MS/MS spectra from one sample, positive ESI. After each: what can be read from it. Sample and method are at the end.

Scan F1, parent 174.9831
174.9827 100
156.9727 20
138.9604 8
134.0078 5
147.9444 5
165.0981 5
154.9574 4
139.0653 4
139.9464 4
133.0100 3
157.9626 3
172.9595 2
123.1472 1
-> Reads as inorganic or metal-containing ion. This scan alone may not settle the call. Retention time: 0.9 min.

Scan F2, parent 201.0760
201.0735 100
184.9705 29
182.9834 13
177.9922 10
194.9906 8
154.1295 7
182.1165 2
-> Reads as inorganic or metal-containing ion. This scan alone may not settle the call. Retention time: 0.9 min.

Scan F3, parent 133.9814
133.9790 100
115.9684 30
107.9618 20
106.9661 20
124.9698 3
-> Reads as inorganic or metal-containing ion. This scan alone may not settle the call. Retention time: 0.9 min.

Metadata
MS platform: maXis
Study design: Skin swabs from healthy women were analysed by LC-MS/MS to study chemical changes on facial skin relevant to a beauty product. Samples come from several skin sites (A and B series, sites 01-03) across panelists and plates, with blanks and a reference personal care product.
This injection: run type: blank; method: C18 reverse phase, ESI positive, maXis
Study: Shiseido skin samples
Keywords: skin, beauty products
